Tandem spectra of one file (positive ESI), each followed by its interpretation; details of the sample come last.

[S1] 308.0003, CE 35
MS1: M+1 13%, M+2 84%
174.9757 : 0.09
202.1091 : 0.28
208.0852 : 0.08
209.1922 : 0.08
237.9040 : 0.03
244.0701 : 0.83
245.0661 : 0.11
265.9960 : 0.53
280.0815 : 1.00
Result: Reads as inorganic or metal-containing ion. A better scan would help confirm this. Confidence 0.78. Observed at 4.8 min.

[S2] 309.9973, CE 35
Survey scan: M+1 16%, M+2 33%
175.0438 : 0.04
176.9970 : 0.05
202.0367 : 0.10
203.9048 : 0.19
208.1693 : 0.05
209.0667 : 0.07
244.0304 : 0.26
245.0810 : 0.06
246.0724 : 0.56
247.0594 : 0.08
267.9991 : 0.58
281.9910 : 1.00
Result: Reads as inorganic or metal-containing ion. A better scan would help confirm this. Confidence 0.78. Observed at 4.8 min.

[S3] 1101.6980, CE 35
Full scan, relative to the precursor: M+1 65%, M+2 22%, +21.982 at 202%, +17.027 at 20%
339.1421 : 0.05
485.3151 : 0.19
486.2371 : 0.08
598.3710 : 0.03
607.2554 : 0.14
632.2831 : 0.04
647.2552 : 0.23
665.3350 : 1.00
745.3059 : 0.04
891.5056 : 0.08
892.4271 : 0.09
970.4182 : 0.05
988.4288 : 0.04
1043.4492 : 0.18
1083.6760 : 0.26 [C60H91N8O10+ (loss of H2O)]
Result: [M+H]+ of C60H92N8O11; a weak lead is Aureobasidin A, CCC(C)C1NC(=O)C2CCCN2C(=O)C(Cc2ccccc2)N(C)C(=O)C(Cc2ccccc2)NC(=O)C(C(C)C)N(C)C(=O)C(C(C)CC)OC(=O)C(C(C)(C)O)N(C)C(=O)C(CC(C)C)NC(=O)C(C(C)C)N(C)C1=O or something close to it. Confidence 0.62. Observed at 4.8 min.
Ranked candidates for C60H92N8O11 [M+H]+: 0.62 Aureobasidin A, CCC(C)C1NC(=O)C2CCCN2C(=O)C(Cc2ccccc2)N(C)C(=O)C(Cc2ccccc2)NC(=O)C(C(C)C)N(C)C(=O)C(C(C)CC)OC(=O)C(C(C)(C)O)N(C)C(=O)C(CC(C)C)NC(=O)C(C(C)C)N(C)C1=O | 0.38 something else

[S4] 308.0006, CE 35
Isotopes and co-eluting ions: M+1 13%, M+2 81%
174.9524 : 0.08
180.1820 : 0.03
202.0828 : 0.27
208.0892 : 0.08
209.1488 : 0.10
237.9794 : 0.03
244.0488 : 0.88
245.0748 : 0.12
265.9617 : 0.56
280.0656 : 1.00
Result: Reads as inorganic or metal-containing ion. A better scan would help confirm this. Confidence 0.78. Observed at 4.8 min.

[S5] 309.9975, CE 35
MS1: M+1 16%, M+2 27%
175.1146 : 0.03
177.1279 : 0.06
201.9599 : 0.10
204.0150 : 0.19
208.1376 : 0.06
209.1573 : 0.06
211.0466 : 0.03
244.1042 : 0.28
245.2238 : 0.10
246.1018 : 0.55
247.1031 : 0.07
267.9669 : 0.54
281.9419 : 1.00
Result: Reads as inorganic or metal-containing ion. A better scan would help confirm this. Confidence 0.78. Observed at 4.8 min.

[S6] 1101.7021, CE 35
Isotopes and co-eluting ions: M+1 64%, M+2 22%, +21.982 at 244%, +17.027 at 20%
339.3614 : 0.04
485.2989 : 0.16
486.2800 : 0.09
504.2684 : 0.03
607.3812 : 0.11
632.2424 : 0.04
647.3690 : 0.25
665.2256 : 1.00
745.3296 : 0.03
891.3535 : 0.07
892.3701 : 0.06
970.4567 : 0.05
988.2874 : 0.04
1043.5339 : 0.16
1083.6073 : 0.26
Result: [M+H]+ of C60H92N8O11; a weak lead is Aureobasidin A, CCC(C)C1NC(=O)C2CCCN2C(=O)C(Cc2ccccc2)N(C)C(=O)C(Cc2ccccc2)NC(=O)C(C(C)C)N(C)C(=O)C(C(C)CC)OC(=O)C(C(C)(C)O)N(C)C(=O)C(CC(C)C)NC(=O)C(C(C)C)N(C)C1=O or something close to it. A better scan would help confirm this. Confidence 0.52. Observed at 4.8 min.
Ranked candidates for C60H92N8O11 [M+H]+: 0.52 Aureobasidin A, CCC(C)C1NC(=O)C2CCCN2C(=O)C(Cc2ccccc2)N(C)C(=O)C(Cc2ccccc2)NC(=O)C(C(C)C)N(C)C(=O)C(C(C)CC)OC(=O)C(C(C)(C)O)N(C)C(=O)C(CC(C)C)NC(=O)C(C(C)C)N(C)C1=O | 0.10 CCC(C)C1OC(=O)C(C(C)(C)O)N(C)C(=O)C(CC(C)C)NC(=O)C(C(C)C)N(C)C(=O)C(CC(C)C)NC(=O)C2CCCN2C(=O)C(Cc2ccccc2)N(C)C(=O)C(Cc2ccccc2)NC(=O)C(C(C)C)N(C)C1=O | 0.05 CCC(C)C1N=C(O)C2CCCN2C(=O)C(C(O)c2ccccc2)N(C)C(=O)C(Cc2ccccc2)N=C(O)C(C(C)C)N(C)C(=O)C(C(C)CC)OC(=O)C(C(C)C)N(C)C(=O)C(CC(C)C)N=C(O)C(C(C)C)N(C)C1=O | 0.04 CCC(C)C1NC(=O)C2CCCN2C(=O)C(Cc2ccccc2)N(C)C(=O)C(Cc2ccccc2)NC(=O)C(C(C)C)N(C)C(=O)C(C(C)CC)OC(=O)C(C(O)CC)N(C)C(=O)C(CC(C)C)NC(=O)C(C(C)C)N(C)C1=O | 0.03 CCC(C)C1NC(=O)C2CCCN2C(=O)C(Cc2ccccc2)N(C)C(=O)C(Cc2ccccc2)NC(=O)C(C(C)C)N(C)C(=O)C(C(C)CC)OC(=O)C(C(C)CO)N(C)C(=O)C(CC(C)C)NC(=O)C(C(C)C)N(C)C1=O | 0.26 something else

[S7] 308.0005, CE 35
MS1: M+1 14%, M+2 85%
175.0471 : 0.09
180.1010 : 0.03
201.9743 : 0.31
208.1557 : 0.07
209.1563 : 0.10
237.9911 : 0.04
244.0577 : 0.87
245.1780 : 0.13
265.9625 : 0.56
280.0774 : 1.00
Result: Reads as inorganic or metal-containing ion. A better scan would help confirm this. Confidence 0.78. Observed at 4.8 min.

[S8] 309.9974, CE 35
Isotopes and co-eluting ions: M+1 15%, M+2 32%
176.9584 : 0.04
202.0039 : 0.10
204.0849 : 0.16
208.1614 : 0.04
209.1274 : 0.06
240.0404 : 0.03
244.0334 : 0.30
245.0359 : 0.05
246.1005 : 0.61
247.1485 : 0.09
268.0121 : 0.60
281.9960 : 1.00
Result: Reads as inorganic or metal-containing ion. A better scan would help confirm this. Confidence 0.78. Observed at 4.8 min.

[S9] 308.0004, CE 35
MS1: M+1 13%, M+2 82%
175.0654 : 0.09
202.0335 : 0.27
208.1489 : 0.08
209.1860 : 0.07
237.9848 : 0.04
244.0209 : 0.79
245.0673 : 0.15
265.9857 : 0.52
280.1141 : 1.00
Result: Reads as inorganic or metal-containing ion. A better scan would help confirm this. Confidence 0.78. Observed at 4.9 min.

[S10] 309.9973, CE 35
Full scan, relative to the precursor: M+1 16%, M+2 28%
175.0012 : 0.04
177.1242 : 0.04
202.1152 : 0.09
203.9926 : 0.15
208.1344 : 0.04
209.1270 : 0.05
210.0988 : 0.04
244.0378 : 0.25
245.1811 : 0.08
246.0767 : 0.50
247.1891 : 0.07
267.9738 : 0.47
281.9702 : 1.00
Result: Reads as inorganic or metal-containing ion. A better scan would help confirm this. Confidence 0.78. Observed at 4.9 min.

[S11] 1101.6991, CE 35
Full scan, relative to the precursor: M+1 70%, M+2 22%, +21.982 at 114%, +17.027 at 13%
339.1884 : 0.06
391.3286 : 0.04
485.2726 : 0.20
486.2783 : 0.06
504.3710 : 0.04
514.2474 : 0.03
607.2834 : 0.08
647.3030 : 0.27
665.2313 : 1.00 [C30H33N8O10+]
891.4055 : 0.07
892.3622 : 0.06
970.5156 : 0.05
988.5737 : 0.06 [C53H78N7O11+ (loss of C7H15N)]
1043.4070 : 0.21
1083.6108 : 0.24
Result: [M+H]+ of C60H92N8O11; a weak lead is Aureobasidin A, CCC(C)C1NC(=O)C2CCCN2C(=O)C(Cc2ccccc2)N(C)C(=O)C(Cc2ccccc2)NC(=O)C(C(C)C)N(C)C(=O)C(C(C)CC)OC(=O)C(C(C)(C)O)N(C)C(=O)C(CC(C)C)NC(=O)C(C(C)C)N(C)C1=O or something close to it. A better scan would help confirm this. Confidence 0.52. Observed at 4.9 min.
Ranked candidates for C60H92N8O11 [M+H]+: 0.52 Aureobasidin A, CCC(C)C1NC(=O)C2CCCN2C(=O)C(Cc2ccccc2)N(C)C(=O)C(Cc2ccccc2)NC(=O)C(C(C)C)N(C)C(=O)C(C(C)CC)OC(=O)C(C(C)(C)O)N(C)C(=O)C(CC(C)C)NC(=O)C(C(C)C)N(C)C1=O | 0.08 CCC(C)C1OC(=O)C(C(C)(C)O)N(C)C(=O)C(CC(C)C)NC(=O)C(C(C)C)N(C)C(=O)C(CC(C)C)NC(=O)C2CCCN2C(=O)C(Cc2ccccc2)N(C)C(=O)C(Cc2ccccc2)NC(=O)C(C(C)C)N(C)C1=O | 0.40 something else

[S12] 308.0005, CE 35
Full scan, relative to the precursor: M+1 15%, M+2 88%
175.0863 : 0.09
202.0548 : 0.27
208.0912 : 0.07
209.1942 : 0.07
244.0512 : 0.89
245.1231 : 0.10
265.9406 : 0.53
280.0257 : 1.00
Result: Reads as inorganic or metal-containing ion. A better scan would help confirm this. Confidence 0.78. Observed at 4.9 min.

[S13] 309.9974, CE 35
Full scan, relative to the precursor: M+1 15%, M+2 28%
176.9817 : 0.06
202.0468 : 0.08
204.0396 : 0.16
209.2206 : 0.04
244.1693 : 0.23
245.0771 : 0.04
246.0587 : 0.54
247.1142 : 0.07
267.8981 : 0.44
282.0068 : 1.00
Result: Reads as inorganic or metal-containing ion. A better scan would help confirm this. Confidence 0.78. Observed at 4.9 min.

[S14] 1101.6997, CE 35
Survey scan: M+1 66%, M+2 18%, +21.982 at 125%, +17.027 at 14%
339.2368 : 0.04
485.2895 : 0.14
486.3059 : 0.07
504.3196 : 0.04
514.3234 : 0.05
607.3164 : 0.10
632.3895 : 0.03
647.3363 : 0.22
665.3342 : 1.00
745.3909 : 0.04
891.3331 : 0.04
892.3561 : 0.04
988.5864 : 0.06 [C57H78N7O8+ (loss of C3H15NO3)]
1043.3516 : 0.17
1083.5117 : 0.33
Result: [M+H]+ of C60H92N8O11; a weak lead is Aureobasidin A, CCC(C)C1NC(=O)C2CCCN2C(=O)C(Cc2ccccc2)N(C)C(=O)C(Cc2ccccc2)NC(=O)C(C(C)C)N(C)C(=O)C(C(C)CC)OC(=O)C(C(C)(C)O)N(C)C(=O)C(CC(C)C)NC(=O)C(C(C)C)N(C)C1=O or something close to it. A better scan would help confirm this. Confidence 0.52. Observed at 4.9 min.
Ranked candidates for C60H92N8O11 [M+H]+: 0.52 Aureobasidin A, CCC(C)C1NC(=O)C2CCCN2C(=O)C(Cc2ccccc2)N(C)C(=O)C(Cc2ccccc2)NC(=O)C(C(C)C)N(C)C(=O)C(C(C)CC)OC(=O)C(C(C)(C)O)N(C)C(=O)C(CC(C)C)NC(=O)C(C(C)C)N(C)C1=O | 0.10 CCC(C)C1OC(=O)C(C(C)(C)O)N(C)C(=O)C(CC(C)C)NC(=O)C(C(C)C)N(C)C(=O)C(CC(C)C)NC(=O)C2CCCN2C(=O)C(Cc2ccccc2)N(C)C(=O)C(Cc2ccccc2)NC(=O)C(C(C)C)N(C)C1=O | 0.05 CCC(C)C1N=C(O)C2CCCN2C(=O)C(C(O)c2ccccc2)N(C)C(=O)C(Cc2ccccc2)N=C(O)C(C(C)C)N(C)C(=O)C(C(C)CC)OC(=O)C(C(C)C)N(C)C(=O)C(CC(C)C)N=C(O)C(C(C)C)N(C)C1=O | 0.04 CCC(C)C1NC(=O)C2CCCN2C(=O)C(Cc2ccccc2)N(C)C(=O)C(Cc2ccccc2)NC(=O)C(C(C)C)N(C)C(=O)C(C(C)CC)OC(=O)C(C(O)CC)N(C)C(=O)C(CC(C)C)NC(=O)C(C(C)C)N(C)C1=O | 0.03 CCC(C)C1NC(=O)C2CCCN2C(=O)C(Cc2ccccc2)N(C)C(=O)C(Cc2ccccc2)NC(=O)C(C(C)C)N(C)C(=O)C(C(C)CC)OC(=O)C(C(C)CO)N(C)C(=O)C(CC(C)C)NC(=O)C(C(C)C)N(C)C1=O | 0.26 something else

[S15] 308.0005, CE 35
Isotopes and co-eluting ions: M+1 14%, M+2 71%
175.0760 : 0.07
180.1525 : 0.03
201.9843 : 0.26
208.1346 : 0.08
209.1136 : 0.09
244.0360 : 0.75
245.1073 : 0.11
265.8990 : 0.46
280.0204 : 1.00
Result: Reads as inorganic or metal-containing ion. A better scan would help confirm this. Confidence 0.78. Observed at 4.9 min.

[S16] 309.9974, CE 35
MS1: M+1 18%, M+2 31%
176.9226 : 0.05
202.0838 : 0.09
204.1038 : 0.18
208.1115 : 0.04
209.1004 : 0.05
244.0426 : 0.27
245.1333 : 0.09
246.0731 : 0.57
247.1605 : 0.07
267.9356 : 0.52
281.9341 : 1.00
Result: Reads as inorganic or metal-containing ion. A better scan would help confirm this. Confidence 0.78. Observed at 4.9 min.

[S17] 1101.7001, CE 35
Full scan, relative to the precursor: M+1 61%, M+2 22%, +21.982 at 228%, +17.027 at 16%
339.2782 : 0.06
372.3726 : 0.03
391.3076 : 0.05
485.2307 : 0.19
486.3493 : 0.08
504.1261 : 0.05
514.2178 : 0.04
536.3712 : 0.03
598.2365 : 0.03
607.3126 : 0.12
647.3802 : 0.33
665.2469 : 1.00 [C33H37N4O11+]
891.4163 : 0.08
892.3983 : 0.07
970.4501 : 0.06
988.4016 : 0.05
1043.4629 : 0.22
1083.6943 : 0.35 [C60H91N8O10+ (loss of H2O)]
Result: [M+H]+ of C60H92N8O11; a weak lead is Aureobasidin A, CCC(C)C1NC(=O)C2CCCN2C(=O)C(Cc2ccccc2)N(C)C(=O)C(Cc2ccccc2)NC(=O)C(C(C)C)N(C)C(=O)C(C(C)CC)OC(=O)C(C(C)(C)O)N(C)C(=O)C(CC(C)C)NC(=O)C(C(C)C)N(C)C1=O or something close to it. A better scan would help confirm this. Confidence 0.52. Observed at 4.9 min.
Ranked candidates for C60H92N8O11 [M+H]+: 0.52 Aureobasidin A, CCC(C)C1NC(=O)C2CCCN2C(=O)C(Cc2ccccc2)N(C)C(=O)C(Cc2ccccc2)NC(=O)C(C(C)C)N(C)C(=O)C(C(C)CC)OC(=O)C(C(C)(C)O)N(C)C(=O)C(CC(C)C)NC(=O)C(C(C)C)N(C)C1=O | 0.08 CCC(C)C1OC(=O)C(C(C)(C)O)N(C)C(=O)C(CC(C)C)NC(=O)C(C(C)C)N(C)C(=O)C(CC(C)C)NC(=O)C2CCCN2C(=O)C(Cc2ccccc2)N(C)C(=O)C(Cc2ccccc2)NC(=O)C(C(C)C)N(C)C1=O | 0.40 something else

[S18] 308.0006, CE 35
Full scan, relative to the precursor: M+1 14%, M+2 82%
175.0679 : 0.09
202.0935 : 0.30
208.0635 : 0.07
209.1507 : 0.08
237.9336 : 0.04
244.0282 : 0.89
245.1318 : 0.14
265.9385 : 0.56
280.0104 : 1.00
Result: Reads as inorganic or metal-containing ion. A better scan would help confirm this. Confidence 0.78. Observed at 4.9 min.

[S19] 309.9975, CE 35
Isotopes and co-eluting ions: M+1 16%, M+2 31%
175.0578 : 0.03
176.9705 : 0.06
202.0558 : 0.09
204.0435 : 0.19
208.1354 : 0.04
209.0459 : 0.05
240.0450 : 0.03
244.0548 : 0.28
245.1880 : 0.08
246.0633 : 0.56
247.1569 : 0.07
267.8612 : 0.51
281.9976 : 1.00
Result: Reads as inorganic or metal-containing ion. A better scan would help confirm this. Confidence 0.78. Observed at 4.9 min.

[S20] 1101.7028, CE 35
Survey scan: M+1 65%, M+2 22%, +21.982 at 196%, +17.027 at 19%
339.2621 : 0.05
391.2337 : 0.04
485.2979 : 0.16
486.3599 : 0.09
504.2170 : 0.05
607.3979 : 0.10
647.3616 : 0.25
665.2557 : 1.00 [C32H37N6O10+]
745.3502 : 0.03
834.4666 : 0.05 [C45H64N5O10+]
891.5055 : 0.05
892.4281 : 0.06
970.6298 : 0.04
988.5613 : 0.03
1043.5217 : 0.17
1083.5811 : 0.27
Result: [M+H]+ of C60H92N8O11; a weak lead is Aureobasidin A, CCC(C)C1NC(=O)C2CCCN2C(=O)C(Cc2ccccc2)N(C)C(=O)C(Cc2ccccc2)NC(=O)C(C(C)C)N(C)C(=O)C(C(C)CC)OC(=O)C(C(C)(C)O)N(C)C(=O)C(CC(C)C)NC(=O)C(C(C)C)N(C)C1=O or something close to it. A better scan would help confirm this. Confidence 0.52. Observed at 5.0 min.
Ranked candidates for C60H92N8O11 [M+H]+: 0.52 Aureobasidin A, CCC(C)C1NC(=O)C2CCCN2C(=O)C(Cc2ccccc2)N(C)C(=O)C(Cc2ccccc2)NC(=O)C(C(C)C)N(C)C(=O)C(C(C)CC)OC(=O)C(C(C)(C)O)N(C)C(=O)C(CC(C)C)NC(=O)C(C(C)C)N(C)C1=O | 0.10 CCC(C)C1OC(=O)C(C(C)(C)O)N(C)C(=O)C(CC(C)C)NC(=O)C(C(C)C)N(C)C(=O)C(CC(C)C)NC(=O)C2CCCN2C(=O)C(Cc2ccccc2)N(C)C(=O)C(Cc2ccccc2)NC(=O)C(C(C)C)N(C)C1=O | 0.05 CCC(C)C1N=C(O)C2CCCN2C(=O)C(C(O)c2ccccc2)N(C)C(=O)C(Cc2ccccc2)N=C(O)C(C(C)C)N(C)C(=O)C(C(C)CC)OC(=O)C(C(C)C)N(C)C(=O)C(CC(C)C)N=C(O)C(C(C)C)N(C)C1=O | 0.04 CCC(C)C1NC(=O)C2CCCN2C(=O)C(Cc2ccccc2)N(C)C(=O)C(Cc2ccccc2)NC(=O)C(C(C)C)N(C)C(=O)C(C(C)CC)OC(=O)C(C(O)CC)N(C)C(=O)C(CC(C)C)NC(=O)C(C(C)C)N(C)C1=O | 0.03 CCC(C)C1NC(=O)C2CCCN2C(=O)C(Cc2ccccc2)N(C)C(=O)C(Cc2ccccc2)NC(=O)C(C(C)C)N(C)C(=O)C(C(C)CC)OC(=O)C(C(C)CO)N(C)C(=O)C(CC(C)C)NC(=O)C(C(C)C)N(C)C1=O | 0.26 something else

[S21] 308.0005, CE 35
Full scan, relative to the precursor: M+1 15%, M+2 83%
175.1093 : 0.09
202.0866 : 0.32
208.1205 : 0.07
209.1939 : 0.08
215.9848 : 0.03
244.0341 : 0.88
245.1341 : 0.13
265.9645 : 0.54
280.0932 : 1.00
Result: Reads as inorganic or metal-containing ion. A better scan would help confirm this. Confidence 0.78. Observed at 5.0 min.

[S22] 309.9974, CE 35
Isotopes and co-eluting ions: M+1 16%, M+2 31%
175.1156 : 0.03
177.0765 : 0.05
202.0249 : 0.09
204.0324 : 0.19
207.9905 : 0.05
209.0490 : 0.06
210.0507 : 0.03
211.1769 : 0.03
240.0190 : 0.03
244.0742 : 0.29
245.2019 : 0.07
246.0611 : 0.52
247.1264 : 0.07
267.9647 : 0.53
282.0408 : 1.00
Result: Reads as inorganic or metal-containing ion. A better scan would help confirm this. Confidence 0.78. Observed at 5.0 min.

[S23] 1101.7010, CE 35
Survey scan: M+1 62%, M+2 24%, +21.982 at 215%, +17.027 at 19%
339.1757 : 0.07
357.2128 : 0.03
372.2553 : 0.04
485.3040 : 0.18
486.2300 : 0.06
504.3301 : 0.04
536.3331 : 0.04
607.2308 : 0.11
632.2246 : 0.03
647.2201 : 0.28
665.2302 : 1.00 [C30H33N8O10+]
891.4213 : 0.05
892.3196 : 0.05
970.6339 : 0.06
988.4524 : 0.04
1043.0100 : 0.03
1043.6318 : 0.14
1083.6628 : 0.29
Result: [M+H]+ of C60H92N8O11; a weak lead is Aureobasidin A, CCC(C)C1NC(=O)C2CCCN2C(=O)C(Cc2ccccc2)N(C)C(=O)C(Cc2ccccc2)NC(=O)C(C(C)C)N(C)C(=O)C(C(C)CC)OC(=O)C(C(C)(C)O)N(C)C(=O)C(CC(C)C)NC(=O)C(C(C)C)N(C)C1=O or something close to it. Confidence 0.56. Observed at 5.0 min.
Ranked candidates for C60H92N8O11 [M+H]+: 0.56 Aureobasidin A, CCC(C)C1NC(=O)C2CCCN2C(=O)C(Cc2ccccc2)N(C)C(=O)C(Cc2ccccc2)NC(=O)C(C(C)C)N(C)C(=O)C(C(C)CC)OC(=O)C(C(C)(C)O)N(C)C(=O)C(CC(C)C)NC(=O)C(C(C)C)N(C)C1=O | 0.44 something else

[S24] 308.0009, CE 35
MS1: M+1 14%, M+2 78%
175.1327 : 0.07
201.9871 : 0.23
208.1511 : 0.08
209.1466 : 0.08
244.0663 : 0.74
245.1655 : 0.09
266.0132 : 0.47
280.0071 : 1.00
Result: Reads as inorganic or metal-containing ion. A better scan would help confirm this. Confidence 0.78. Observed at 5.0 min.

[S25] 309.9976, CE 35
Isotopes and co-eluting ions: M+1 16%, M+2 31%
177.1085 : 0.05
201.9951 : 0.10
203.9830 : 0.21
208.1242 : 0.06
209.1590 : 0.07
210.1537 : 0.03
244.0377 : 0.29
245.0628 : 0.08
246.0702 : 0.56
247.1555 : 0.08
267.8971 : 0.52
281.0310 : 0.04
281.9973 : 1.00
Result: Reads as inorganic or metal-containing ion. A better scan would help confirm this. Confidence 0.78. Observed at 5.0 min.

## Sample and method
Study organism: Brassica oleracea var. capitata
Mass spectrometer: LTQ-FT (Thermo Fisher Scientific)
Sample metadata: cultivar: YR Tenkuu; tissue: leaf; organism: Brassica oleracea var. capitata
Project: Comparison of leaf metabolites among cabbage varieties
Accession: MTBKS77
